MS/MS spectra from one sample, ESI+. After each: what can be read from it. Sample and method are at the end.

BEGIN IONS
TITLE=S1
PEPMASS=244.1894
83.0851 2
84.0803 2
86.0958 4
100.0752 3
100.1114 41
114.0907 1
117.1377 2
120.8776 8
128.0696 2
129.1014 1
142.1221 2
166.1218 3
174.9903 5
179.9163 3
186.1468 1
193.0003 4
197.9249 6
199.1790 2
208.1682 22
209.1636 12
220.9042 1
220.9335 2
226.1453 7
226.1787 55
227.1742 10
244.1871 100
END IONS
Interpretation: Losses from the precursor: H2O to 226.1787, 2 H2O to 208.1682. Candidate ion formulas, none certain: C13H26NO3+, score 0.90. If right, neutral C13H25NO3, [M+H]+. If C13H26NO3+: peaks explained: 226.1787 C13H24NO2+, 208.1682 C13H22NO+, 166.1218 C10H16NO+, 128.0696 C6H10NO2+, 100.1114 C6H14N+, 100.0752 C5H10NO+, 86.0958 C5H12N+. Eluted at 57 s.

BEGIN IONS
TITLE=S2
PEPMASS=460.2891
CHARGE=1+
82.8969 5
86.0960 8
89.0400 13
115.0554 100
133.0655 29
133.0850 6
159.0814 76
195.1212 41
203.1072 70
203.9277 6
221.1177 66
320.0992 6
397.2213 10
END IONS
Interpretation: Fragments with one fitting formula: 133.0850 C6H13O3+, 86.0960 C5H12N+. Eluted at 90 s.

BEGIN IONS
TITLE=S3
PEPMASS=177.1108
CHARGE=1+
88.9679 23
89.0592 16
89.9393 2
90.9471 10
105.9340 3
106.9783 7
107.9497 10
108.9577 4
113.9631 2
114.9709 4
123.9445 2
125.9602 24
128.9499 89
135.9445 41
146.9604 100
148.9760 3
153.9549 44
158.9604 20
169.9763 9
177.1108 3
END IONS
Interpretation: Likely inorganic or metal-containing ion. Eluted at 91 s.

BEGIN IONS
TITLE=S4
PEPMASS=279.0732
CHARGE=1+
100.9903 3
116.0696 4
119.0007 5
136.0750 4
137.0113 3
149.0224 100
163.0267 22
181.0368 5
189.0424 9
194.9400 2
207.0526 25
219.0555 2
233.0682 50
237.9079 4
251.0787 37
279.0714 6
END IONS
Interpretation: Probably not a sample metabolite as such: calcium adduct ion, CaC9H19O7+. Eluted at 92 s.

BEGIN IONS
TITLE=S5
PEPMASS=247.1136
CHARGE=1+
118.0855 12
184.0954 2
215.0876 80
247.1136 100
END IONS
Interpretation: Tentative composition C9H20NaO6+. Eluted at 117 s.
Peaks:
- 247.1136 precursor
- 215.0876 C8H16NaO5+ loss of CH4O

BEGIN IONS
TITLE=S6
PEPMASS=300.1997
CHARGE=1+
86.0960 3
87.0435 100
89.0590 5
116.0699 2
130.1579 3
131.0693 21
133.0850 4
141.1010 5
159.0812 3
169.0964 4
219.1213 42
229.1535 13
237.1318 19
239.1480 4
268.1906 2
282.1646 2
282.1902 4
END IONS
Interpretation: [M+NH4]+ of C12H26O7; best candidate, uncertain: Hexaethylene glycol, OCCOCCOCCOCCOCCOCCO. Eluted at 117 s.
Chance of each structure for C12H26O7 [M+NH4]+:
- Hexaethylene glycol, OCCOCCOCCOCCOCCOCCO 59%
- not listed 41%
Peaks:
- 239.1480 C10H23O6+ loss of C2H7NO
- 237.1318 C10H21O6+ loss of C2H9NO
- 219.1213 C10H19O5+ loss of C2H11NO2
- 131.0693 C6H11O3+
- 89.0590 C4H9O2+
- 87.0435 C4H7O2+

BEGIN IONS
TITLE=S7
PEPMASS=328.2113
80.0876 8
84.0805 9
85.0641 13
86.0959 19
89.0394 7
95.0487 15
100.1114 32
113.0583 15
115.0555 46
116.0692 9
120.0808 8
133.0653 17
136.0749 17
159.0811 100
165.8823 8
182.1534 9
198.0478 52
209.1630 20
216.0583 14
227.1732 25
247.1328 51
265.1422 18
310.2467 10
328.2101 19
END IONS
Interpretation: Fragments with one fitting formula: 136.0749 C8H10NO+, 100.1114 C6H14N+, 95.0487 C6H7O+, 86.0959 C5H12N+, 85.0641 C5H9O+, 84.0805 C5H10N+. Often a marker: 136.0749 (tyrosine immonium), 86.0959 (leucine or isoleucine immonium); isomers are possible. Eluted at 132 s.

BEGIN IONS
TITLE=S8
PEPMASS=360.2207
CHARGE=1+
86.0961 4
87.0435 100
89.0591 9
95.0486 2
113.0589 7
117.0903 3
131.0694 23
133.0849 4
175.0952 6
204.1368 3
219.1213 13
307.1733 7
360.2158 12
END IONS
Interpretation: Tentative composition C14H34NO9+. Another ion of the same compound would help confirm this. Eluted at 170 s.
Peaks:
- 307.1733 C14H27O7+ loss of 2 H2O + NH3
- 175.0952 C8H15O4+
- 133.0849 C6H13O3+
- 131.0694 C6H11O3+
- 113.0589 C6H9O2+
- 89.0591 C4H9O2+
- 87.0435 C4H7O2+

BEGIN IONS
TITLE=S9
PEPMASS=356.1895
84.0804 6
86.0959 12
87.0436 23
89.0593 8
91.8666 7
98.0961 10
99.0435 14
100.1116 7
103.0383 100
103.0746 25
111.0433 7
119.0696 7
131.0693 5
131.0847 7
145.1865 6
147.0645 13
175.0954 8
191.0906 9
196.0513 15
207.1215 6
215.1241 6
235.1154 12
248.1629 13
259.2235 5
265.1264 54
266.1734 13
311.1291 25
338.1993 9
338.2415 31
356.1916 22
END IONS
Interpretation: [M+NH4]+ of C14H26O9; best candidate, uncertain: CCOC(=O)COCCOCCOCCOCCOCC(=O)O. Likely class: Carboxylic acids and derivatives. Eluted at 176 s.
Chance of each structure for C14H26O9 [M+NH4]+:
- CCOC(=O)COCCOCCOCCOCCOCC(=O)O 65%
- not listed 35%
Peaks:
- 356.1916 precursor
- 265.1264 C11H21O7+ loss of C3H9NO2
- 235.1154 C10H19O6+
- 207.1215 C9H19O5+
- 191.0906 C8H15O5+
- 175.0954 C8H15O4+
- 147.0645 C6H11O4+
- 131.0847 C10H11+
- 131.0693 C6H11O3+
- 119.0696 C5H11O3+
- 111.0433 C6H7O2+
- 103.0746 C5H11O2+
- 103.0383 C4H7O3+
- 99.0435 C5H7O2+
- 89.0593 C4H9O2+
- 87.0436 C4H7O2+

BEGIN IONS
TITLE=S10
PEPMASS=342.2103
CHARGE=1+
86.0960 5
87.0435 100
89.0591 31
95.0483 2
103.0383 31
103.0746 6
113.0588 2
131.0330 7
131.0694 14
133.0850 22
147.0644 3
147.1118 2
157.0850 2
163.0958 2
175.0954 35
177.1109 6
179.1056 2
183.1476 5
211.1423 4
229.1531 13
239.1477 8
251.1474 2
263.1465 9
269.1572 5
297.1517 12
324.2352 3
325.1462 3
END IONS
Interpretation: Likely formula C14H28O8 ([M+NH4]+, ion C14H32NO8+). Eluted at 217 s.
Chance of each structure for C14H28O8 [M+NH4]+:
- CCOC(=O)COCCOCCOCCOCCOCCO 6%
- formylmethyl hexaethylene glycol, O=CCOCCOCCOCCOCCOCCOCCO 6%
- not listed 88%
Peaks:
- 297.1517 C12H25O8+ loss of C2H7N
- 269.1572 C11H25O7+ loss of C3H7NO
- 263.1465 C12H23O6+ loss of C2H9NO2
- 239.1477 C10H23O6+
- 177.1109 C8H17O4+
- 175.0954 C8H15O4+
- 133.0850 C6H13O3+
- 131.0694 C6H11O3+
- 131.0330 C5H7O4+
- 103.0746 C5H11O2+
- 103.0383 C4H7O3+
- 89.0591 C4H9O2+
- 87.0435 C4H7O2+

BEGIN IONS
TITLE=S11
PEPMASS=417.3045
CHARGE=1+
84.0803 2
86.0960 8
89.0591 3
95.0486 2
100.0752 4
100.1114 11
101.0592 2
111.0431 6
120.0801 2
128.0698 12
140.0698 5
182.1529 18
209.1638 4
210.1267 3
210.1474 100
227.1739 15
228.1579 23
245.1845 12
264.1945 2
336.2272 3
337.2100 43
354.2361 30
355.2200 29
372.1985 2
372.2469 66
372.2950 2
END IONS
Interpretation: Losses from the precursor: C2H7N to 372.2469. Fragments with one fitting formula: 128.0698 C6H10NO2+, 111.0431 C6H7O2+, 100.1114 C6H14N+, 86.0960 C5H12N+. Candidate ion formulas, none certain: C20H41N4O5+, score 0.30. Eluted at 229 s.

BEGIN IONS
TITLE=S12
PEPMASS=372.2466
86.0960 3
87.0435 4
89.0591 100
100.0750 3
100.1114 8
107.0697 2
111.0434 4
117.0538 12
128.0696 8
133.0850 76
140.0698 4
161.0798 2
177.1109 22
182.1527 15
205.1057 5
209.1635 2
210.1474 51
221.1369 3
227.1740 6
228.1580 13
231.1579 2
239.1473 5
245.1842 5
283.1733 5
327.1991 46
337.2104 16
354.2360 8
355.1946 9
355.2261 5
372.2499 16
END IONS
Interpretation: Likely formula C18H33N3O5 ([M+H]+, ion C18H34N3O5+). Likely class: Fatty Acyls. Eluted at 231 s.
Chance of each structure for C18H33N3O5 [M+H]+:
- NC(=O)CCCCC(=O)NCCCCCCNC(=O)CCCCC(=O)O (in silico) 12%
- not listed 88%
Peaks:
- 372.2499 precursor
- 354.2360 C18H32N3O4+ loss of H2O
- 337.2104 C18H29N2O4+ loss of H2O + NH3
- 245.1842 C12H25N2O3+
- 228.1580 C12H22NO3+
- 227.1740 C12H23N2O2+
- 210.1474 C12H20NO2+
- 205.1057 C9H17O5+
- 182.1527 C11H20NO+
- 128.0696 C6H10NO2+
- 117.0538 C5H9O3+
- 100.1114 C6H14N+
- 87.0435 C4H7O2+

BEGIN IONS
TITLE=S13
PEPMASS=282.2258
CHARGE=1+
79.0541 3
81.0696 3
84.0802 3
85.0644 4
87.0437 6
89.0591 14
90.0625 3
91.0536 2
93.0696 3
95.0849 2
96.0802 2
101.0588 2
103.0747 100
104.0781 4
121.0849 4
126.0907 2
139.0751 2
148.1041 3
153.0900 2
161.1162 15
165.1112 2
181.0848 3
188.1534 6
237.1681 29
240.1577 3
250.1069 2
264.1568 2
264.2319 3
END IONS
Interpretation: Losses from the precursor: C2H7N to 237.1681. Eluted at 237 s.

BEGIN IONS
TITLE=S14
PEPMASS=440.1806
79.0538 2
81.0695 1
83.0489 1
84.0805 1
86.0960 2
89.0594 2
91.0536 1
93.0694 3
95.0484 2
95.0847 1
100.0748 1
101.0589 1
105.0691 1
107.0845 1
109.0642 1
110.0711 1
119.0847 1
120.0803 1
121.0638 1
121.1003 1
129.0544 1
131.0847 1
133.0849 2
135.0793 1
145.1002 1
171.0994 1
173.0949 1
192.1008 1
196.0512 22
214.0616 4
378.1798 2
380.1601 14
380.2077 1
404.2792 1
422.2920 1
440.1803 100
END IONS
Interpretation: Tentative composition C22H31ClNO6+. Eluted at 248 s.
Peaks:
- 440.1803 precursor
- 380.1601 C20H27ClNO4+ loss of C2H4O2
- 378.1798 C21H29ClNO3+ loss of CH2O3
- 214.0616 C10H13ClNO2+
- 196.0512 C10H11ClNO+
- 192.1008 C11H14NO2+
- 171.0994 C9H15O3+
- 135.0793 C9H11O+
- 131.0847 C10H11+
- 121.1003 C9H13+
- 120.0803 C8H10N+
- 119.0847 C9H11+
- 107.0845 C8H11+
- 105.0691 C8H9+
- 101.0589 C5H9O2+
- 100.0748 C5H10NO+
- 95.0847 C7H11+
- 95.0484 C6H7O+
- 93.0694 C7H9+
- 91.0536 C7H7+
- 86.0960 C5H12N+
- 79.0538 C6H7+

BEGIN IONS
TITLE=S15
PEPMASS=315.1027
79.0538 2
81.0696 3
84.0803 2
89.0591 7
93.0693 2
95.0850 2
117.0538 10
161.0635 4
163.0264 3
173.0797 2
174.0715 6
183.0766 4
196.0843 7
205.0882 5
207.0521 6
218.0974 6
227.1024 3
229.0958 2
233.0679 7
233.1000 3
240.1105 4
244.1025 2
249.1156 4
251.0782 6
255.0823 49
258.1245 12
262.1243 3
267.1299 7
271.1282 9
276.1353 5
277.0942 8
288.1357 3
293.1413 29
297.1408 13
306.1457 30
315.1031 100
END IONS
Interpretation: Likely formula C12H20O8 ([M+Na]+, ion C12H20NaO8+). Eluted at 265 s.

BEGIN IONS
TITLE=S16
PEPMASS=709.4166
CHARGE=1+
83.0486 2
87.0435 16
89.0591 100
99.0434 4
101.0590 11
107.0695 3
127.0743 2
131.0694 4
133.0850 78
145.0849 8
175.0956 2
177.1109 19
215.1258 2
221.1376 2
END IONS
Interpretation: Tentative composition C31H65O17+. Another ion of the same compound would help confirm this. Eluted at 269 s.
Peaks:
- 177.1109 C8H17O4+
- 145.0849 C7H13O3+
- 133.0850 C6H13O3+
- 101.0590 C5H9O2+
- 89.0591 C4H9O2+
- 87.0435 C4H7O2+

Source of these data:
Source given for the study: environmental samples
Mass spectrometer: Q Exactive
Preparation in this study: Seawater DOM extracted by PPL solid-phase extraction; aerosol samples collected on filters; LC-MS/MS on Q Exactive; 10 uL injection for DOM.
This injection: time: time point B; bloom: 2; material: sea spray aerosol; setting: BEAST 2018 mesocosm experiment
Title: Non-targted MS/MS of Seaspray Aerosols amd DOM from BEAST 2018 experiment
